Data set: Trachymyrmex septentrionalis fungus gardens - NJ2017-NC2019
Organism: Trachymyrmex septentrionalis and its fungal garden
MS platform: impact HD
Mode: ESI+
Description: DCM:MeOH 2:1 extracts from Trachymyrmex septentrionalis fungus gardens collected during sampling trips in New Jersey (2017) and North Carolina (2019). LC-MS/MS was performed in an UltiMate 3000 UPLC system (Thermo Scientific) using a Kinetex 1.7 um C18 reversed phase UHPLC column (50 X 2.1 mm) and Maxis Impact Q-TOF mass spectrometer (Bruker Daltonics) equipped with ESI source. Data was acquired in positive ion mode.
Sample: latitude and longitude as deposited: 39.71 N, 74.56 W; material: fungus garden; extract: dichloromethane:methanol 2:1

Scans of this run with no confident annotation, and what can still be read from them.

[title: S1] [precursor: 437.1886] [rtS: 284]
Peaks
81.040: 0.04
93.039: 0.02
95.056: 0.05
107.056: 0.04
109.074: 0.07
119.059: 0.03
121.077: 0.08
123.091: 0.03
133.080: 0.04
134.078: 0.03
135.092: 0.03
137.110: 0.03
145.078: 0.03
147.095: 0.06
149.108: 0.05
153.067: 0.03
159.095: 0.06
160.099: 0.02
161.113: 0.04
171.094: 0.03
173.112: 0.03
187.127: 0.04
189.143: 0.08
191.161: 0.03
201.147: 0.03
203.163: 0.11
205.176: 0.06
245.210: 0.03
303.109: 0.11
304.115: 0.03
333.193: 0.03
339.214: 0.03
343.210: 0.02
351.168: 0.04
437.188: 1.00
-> Low-mass fragments fit 135.092 C8H11N2+, 123.091 C7H11N2+. No formula scored well. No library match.

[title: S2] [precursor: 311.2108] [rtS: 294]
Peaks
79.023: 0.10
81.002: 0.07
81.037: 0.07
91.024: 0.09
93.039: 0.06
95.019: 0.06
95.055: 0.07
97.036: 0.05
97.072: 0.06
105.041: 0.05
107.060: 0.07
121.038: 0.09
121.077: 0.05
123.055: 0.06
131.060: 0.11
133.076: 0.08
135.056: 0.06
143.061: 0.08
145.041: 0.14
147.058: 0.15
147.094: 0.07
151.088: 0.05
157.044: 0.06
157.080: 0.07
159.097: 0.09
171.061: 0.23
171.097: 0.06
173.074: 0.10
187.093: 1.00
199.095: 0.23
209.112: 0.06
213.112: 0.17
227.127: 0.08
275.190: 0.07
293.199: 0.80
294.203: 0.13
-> Neutral losses: H2O to 293.199. Low-mass fragments fit 133.076 C8H9N2+, 131.060 C8H7N2+, 123.055 C6H7N2O+. No formula scored well. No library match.

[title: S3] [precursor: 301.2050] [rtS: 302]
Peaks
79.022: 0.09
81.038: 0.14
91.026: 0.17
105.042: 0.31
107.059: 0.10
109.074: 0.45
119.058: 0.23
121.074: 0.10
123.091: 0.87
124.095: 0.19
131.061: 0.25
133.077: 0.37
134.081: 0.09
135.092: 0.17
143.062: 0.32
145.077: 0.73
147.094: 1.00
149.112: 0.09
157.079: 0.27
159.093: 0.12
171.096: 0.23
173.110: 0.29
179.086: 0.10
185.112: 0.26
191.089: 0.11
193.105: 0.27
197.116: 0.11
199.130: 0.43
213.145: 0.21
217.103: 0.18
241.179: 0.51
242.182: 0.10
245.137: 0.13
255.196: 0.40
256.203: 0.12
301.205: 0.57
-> No formula scored well. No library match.

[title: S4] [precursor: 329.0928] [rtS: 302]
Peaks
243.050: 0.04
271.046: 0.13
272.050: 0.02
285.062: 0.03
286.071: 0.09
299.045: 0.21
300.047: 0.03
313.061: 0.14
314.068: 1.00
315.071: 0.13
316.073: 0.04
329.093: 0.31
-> Formula candidates: C20H13N2O3+ 0.57. Top candidate: [M+H]+ of C20H12N2O3. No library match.

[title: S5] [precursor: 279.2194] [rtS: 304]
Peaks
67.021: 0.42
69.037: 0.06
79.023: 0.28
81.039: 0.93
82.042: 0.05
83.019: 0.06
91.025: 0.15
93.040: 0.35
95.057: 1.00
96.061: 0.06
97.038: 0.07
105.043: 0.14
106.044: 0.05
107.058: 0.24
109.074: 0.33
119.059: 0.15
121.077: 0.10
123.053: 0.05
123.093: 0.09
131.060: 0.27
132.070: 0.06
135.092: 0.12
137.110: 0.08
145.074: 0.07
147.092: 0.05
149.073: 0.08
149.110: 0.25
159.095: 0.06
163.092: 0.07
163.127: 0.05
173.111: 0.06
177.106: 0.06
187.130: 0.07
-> Low-mass fragments fit 135.092 C8H11N2+. No formula scored well. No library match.

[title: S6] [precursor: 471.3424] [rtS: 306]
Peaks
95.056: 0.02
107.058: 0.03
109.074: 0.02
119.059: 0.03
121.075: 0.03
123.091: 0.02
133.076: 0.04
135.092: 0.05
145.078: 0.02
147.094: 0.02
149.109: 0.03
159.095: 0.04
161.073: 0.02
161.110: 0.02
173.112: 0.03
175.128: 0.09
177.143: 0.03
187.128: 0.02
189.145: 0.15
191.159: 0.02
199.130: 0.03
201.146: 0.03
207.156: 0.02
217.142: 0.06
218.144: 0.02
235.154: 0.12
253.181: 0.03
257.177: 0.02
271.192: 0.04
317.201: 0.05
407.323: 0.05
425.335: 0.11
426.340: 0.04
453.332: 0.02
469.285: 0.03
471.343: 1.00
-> Neutral losses: H2O to 453.332, CH2O2 to 425.335. Low-mass fragments fit 135.092 C8H11N2+, 133.076 C8H9N2+. No formula scored well. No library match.

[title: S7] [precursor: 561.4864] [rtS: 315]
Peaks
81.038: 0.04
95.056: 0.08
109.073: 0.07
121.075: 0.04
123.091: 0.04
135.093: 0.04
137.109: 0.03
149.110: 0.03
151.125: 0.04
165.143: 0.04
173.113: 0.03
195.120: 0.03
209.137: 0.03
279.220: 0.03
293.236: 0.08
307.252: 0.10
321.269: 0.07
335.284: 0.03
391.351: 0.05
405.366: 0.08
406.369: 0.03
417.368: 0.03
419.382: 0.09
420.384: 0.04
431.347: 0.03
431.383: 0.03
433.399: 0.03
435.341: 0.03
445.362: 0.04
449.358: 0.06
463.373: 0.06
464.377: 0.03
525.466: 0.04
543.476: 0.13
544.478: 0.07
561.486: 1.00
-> Neutral losses: H2O to 543.476. Low-mass fragments fit 123.091 C7H11N2+. No formula scored well. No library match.

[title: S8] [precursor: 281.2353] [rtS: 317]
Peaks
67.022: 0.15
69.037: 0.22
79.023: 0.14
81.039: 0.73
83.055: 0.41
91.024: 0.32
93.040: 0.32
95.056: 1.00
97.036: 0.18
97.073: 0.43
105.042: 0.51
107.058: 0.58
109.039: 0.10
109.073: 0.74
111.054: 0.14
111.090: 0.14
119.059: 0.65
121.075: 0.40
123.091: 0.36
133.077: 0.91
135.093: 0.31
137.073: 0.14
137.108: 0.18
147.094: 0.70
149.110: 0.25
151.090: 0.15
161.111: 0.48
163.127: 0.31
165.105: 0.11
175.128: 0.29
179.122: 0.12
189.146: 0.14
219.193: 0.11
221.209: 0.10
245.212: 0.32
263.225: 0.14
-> Neutral losses: H2O to 263.225. No formula scored well. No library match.

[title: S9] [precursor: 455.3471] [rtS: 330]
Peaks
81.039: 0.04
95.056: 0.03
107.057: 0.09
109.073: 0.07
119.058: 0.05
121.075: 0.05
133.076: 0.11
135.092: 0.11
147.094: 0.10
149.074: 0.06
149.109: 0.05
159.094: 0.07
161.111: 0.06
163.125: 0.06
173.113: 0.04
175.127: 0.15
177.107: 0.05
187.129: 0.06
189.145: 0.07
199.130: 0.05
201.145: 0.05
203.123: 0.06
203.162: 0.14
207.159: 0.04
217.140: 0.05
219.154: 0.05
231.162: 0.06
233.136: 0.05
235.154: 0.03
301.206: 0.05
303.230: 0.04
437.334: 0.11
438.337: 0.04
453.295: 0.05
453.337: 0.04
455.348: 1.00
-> Low-mass fragments fit 135.092 C8H11N2+, 133.076 C8H9N2+. No formula scored well. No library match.

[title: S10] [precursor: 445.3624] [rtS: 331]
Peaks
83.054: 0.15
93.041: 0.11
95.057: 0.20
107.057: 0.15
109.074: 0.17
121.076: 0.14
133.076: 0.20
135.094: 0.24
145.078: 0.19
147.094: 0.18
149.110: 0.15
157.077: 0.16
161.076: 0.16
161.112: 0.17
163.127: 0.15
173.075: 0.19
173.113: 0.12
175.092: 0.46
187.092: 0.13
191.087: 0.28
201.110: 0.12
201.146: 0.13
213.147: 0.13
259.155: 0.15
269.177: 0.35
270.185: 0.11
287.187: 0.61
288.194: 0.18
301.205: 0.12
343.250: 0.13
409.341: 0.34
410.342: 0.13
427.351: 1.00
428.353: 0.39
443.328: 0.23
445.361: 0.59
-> Neutral losses: H2O to 427.351, 2 H2O to 409.341. Low-mass fragments fit 133.076 C8H9N2+, 121.076 C7H9N2+. No formula scored well. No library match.

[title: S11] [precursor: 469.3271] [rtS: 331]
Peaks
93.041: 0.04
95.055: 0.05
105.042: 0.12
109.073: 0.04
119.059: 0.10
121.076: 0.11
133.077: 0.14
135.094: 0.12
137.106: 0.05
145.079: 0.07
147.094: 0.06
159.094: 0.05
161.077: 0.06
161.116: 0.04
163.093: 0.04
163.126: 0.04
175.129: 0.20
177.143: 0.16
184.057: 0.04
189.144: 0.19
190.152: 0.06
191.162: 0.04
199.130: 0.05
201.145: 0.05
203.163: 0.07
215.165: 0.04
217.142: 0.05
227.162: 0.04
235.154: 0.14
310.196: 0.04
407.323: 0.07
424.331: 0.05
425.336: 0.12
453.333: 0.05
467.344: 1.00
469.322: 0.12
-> Neutral losses: CO2 to 425.336. Low-mass fragments fit 121.076 C7H9N2+. No formula scored well. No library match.

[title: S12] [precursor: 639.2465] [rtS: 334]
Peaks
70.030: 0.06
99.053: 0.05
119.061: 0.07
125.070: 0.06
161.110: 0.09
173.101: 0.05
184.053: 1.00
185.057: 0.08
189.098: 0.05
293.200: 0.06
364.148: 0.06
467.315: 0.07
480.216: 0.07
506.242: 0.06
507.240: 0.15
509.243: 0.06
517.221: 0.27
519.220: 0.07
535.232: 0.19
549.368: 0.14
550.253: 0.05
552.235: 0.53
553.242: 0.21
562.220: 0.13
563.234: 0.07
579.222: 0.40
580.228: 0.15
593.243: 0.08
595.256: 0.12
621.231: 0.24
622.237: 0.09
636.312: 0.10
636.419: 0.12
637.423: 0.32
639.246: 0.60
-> Ion formula probably C35H35N4O8+.

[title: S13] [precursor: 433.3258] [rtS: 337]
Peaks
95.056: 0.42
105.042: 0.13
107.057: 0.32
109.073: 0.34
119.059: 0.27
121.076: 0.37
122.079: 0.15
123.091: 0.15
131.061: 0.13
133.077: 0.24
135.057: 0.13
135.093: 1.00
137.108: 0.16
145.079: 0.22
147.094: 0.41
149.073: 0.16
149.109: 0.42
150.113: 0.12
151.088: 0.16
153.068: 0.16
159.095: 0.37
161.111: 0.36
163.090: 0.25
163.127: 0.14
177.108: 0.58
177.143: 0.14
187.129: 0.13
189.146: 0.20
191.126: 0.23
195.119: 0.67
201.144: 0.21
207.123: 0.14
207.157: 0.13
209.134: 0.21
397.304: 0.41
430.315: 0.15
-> Neutral losses: 2 H2O to 397.304. Low-mass fragments fit 137.108 C8H13N2+, 131.061 C8H7N2+, 121.076 C7H9N2+. No formula scored well. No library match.

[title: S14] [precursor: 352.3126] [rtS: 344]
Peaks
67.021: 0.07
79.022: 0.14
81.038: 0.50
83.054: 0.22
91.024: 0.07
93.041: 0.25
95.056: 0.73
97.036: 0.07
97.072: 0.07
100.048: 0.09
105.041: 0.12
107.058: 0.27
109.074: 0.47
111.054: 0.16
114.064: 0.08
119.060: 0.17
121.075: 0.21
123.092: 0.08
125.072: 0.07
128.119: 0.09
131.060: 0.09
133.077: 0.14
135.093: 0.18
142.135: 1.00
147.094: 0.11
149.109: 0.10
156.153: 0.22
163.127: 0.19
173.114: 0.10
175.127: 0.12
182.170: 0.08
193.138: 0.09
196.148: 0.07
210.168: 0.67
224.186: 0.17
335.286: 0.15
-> Neutral losses: NH3 to 335.286. Low-mass fragments fit 131.060 C8H7N2+, 123.092 C7H11N2+. No formula scored well. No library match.

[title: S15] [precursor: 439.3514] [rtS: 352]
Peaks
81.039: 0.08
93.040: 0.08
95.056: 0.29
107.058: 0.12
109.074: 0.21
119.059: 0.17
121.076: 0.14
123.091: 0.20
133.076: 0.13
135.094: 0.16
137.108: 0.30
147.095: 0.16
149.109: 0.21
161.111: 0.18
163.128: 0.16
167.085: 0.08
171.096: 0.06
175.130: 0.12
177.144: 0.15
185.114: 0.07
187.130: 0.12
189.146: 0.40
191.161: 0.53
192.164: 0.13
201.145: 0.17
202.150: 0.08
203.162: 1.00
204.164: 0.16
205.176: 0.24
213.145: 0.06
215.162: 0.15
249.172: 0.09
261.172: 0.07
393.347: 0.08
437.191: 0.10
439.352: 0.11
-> Low-mass fragments fit 137.108 C8H13N2+, 133.076 C8H9N2+, 123.091 C7H11N2+, 121.076 C7H9N2+. Formula candidates: C21H43N8O2+ 0.12. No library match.

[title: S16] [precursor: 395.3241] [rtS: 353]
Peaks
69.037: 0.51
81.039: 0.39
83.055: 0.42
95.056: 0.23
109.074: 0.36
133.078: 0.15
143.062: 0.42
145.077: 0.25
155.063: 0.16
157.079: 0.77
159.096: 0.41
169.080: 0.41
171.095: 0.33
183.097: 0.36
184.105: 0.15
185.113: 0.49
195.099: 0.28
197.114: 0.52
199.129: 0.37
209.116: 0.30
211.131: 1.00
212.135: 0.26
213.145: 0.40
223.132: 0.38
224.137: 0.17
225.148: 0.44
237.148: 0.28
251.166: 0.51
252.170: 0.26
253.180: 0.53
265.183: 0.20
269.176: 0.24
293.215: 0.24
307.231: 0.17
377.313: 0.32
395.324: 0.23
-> Neutral losses: H2O to 377.313. No formula scored well. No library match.
